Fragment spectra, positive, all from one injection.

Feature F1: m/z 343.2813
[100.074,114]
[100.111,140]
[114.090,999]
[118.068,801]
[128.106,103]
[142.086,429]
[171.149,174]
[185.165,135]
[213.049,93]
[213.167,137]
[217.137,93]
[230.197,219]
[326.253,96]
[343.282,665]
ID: Best ion formula, uncertain: C16H35N6O2+. This scan alone may not settle the call. tR 4.8 min.
Annotated peaks: 343.282: C16H35N6O2+ (precursor); 326.253: C16H32N5O2+ (NH3 lost); 230.197: C10H24N5O+ (C6H11NO lost); 217.137: C7H17N6O2+ (C9H18 lost); 185.165: C10H21N2O+ (C6H14N4O lost); 171.149: C9H19N2O+ (C7H16N4O lost); 142.086: C7H12NO2+; 128.106: C7H14NO+; 114.090: C6H12NO+; 100.111: C6H14N+

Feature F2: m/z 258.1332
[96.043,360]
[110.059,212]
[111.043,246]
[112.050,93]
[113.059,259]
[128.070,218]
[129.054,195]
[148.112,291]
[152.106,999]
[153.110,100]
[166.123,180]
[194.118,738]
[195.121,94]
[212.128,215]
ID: Likely formula C12H19NO5 ([M+H]+, ion C12H20NO5+). tR 4.8 min.
Annotated peaks: 212.128: C11H18NO3+ (CH2O2 lost); 194.118: C11H16NO2+ (CH2O2 + H2O lost); 166.123: C10H16NO+ (C2H4O4 lost); 152.106: C9H14NO+ (C3H6O4 lost); 148.112: C10H14N+ (C2H6O5 lost); 129.054: C6H9O3+ (C6H11NO2 lost); 128.070: C6H10NO2+ (C6H10O3 lost); 113.059: C6H9O2+ (C6H11NO3 lost); 111.043: C6H7O2+ (C6H13NO3 lost); 110.059: C6H8NO+ (C6H12O4 lost); 96.043: C5H6NO+ (C7H14O4 lost)

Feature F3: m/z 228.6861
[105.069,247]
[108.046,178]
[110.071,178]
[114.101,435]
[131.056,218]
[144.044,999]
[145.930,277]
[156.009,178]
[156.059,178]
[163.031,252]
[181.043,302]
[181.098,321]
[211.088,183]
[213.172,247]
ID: Unknown. tR 4.9 min.

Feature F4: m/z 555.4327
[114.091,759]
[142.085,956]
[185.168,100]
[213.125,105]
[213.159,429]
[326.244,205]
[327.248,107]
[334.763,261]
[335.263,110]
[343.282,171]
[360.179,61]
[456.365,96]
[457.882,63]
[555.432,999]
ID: Tentative formulas, best first: C31H59N2O6+ (68% of fragment height). tR 5.0 min.

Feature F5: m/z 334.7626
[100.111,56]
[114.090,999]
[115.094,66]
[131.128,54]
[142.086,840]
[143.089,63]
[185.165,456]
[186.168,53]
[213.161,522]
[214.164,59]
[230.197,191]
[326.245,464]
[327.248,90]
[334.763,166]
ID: By mass alone: 131.128 C5H15N4+, 100.111 C6H14N+. tR 5.0 min.

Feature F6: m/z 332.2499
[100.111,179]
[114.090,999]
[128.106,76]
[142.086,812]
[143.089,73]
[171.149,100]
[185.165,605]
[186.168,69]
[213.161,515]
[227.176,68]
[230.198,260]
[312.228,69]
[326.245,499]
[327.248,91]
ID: By mass alone: 100.111 C6H14N+. tR 5.0 min.

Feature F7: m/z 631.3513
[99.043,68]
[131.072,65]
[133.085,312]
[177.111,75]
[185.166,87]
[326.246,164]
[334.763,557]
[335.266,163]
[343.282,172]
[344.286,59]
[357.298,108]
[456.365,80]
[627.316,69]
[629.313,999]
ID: Best ion formula, uncertain: C28H55O15+. This scan alone may not settle the call. Some main peaks are unassigned, so the spectrum may be mixed. tR 5.1 min.

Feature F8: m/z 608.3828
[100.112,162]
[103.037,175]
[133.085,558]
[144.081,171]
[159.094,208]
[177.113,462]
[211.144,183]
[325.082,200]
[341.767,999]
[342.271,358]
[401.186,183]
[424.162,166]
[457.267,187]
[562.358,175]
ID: Composition C26H58NO14+; not identified further. This scan alone may not settle the call. tR 5.2 min.

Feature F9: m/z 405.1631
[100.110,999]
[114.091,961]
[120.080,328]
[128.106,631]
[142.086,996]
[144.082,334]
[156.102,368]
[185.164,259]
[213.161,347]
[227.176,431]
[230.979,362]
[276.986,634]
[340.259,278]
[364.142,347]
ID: By mass alone: 100.110 C6H14N+. tR 5.2 min.

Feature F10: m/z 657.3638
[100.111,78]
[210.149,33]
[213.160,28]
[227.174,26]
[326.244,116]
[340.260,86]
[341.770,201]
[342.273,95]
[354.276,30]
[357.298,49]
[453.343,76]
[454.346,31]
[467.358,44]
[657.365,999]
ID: Best ion formula, uncertain: C28H58NaO15+. Another ion of the same compound would help confirm this. tR 5.2 min.
Annotated peaks: 657.365: C28H58NaO15+ (precursor); 467.358: C24H51O8+ (C4H7NaO7 lost); 453.343: C23H49O8+; 357.298: C21H41O4+

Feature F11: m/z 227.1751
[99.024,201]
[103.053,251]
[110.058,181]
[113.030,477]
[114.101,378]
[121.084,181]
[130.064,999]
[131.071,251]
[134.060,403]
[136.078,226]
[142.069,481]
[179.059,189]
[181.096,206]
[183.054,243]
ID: No annotation. tR 5.3 min.

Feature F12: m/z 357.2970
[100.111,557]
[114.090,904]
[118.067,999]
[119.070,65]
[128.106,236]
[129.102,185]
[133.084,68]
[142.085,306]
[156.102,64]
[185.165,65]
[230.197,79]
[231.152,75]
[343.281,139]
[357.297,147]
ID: By mass alone: 100.111 C6H14N+. tR 5.3 min.

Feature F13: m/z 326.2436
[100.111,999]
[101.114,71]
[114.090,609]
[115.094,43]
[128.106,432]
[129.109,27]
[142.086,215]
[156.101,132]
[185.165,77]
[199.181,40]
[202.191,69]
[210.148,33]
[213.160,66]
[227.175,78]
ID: Tentative formulas, best first: C15H37NO4P+ (61% of fragment height); C17H32N3O3+ (83% of fragment height). By mass alone: 100.111 C6H14N+. tR 5.3 min.

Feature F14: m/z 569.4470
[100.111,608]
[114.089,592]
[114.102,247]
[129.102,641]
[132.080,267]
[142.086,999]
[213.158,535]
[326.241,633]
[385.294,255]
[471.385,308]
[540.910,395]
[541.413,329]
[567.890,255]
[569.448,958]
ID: Tentative formulas, best first: C32H61N2O6+ (74% of fragment height). Losses from the precursor: C2H4 to 541.413. By mass alone: 100.111 C6H14N+. tR 5.3 min.

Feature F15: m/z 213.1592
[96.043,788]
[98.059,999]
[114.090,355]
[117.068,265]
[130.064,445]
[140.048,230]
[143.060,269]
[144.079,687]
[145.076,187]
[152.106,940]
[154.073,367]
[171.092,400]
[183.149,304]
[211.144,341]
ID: Tentative formulas, best first: C11H21N2O2+ (56% of fragment height). Losses from the precursor: CH2O to 183.149. tR 5.3 min.

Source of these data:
Organism or sample type: Photorhabdus or Xenorhabdus
Instrument: impact
Preparation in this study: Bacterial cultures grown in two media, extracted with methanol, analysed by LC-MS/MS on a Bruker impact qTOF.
Sample: material: bacterial culture extract; extract: methanol; method: Bruker impact qTOF LC-MS/MS
Data set: PhotoXeno Thai screen
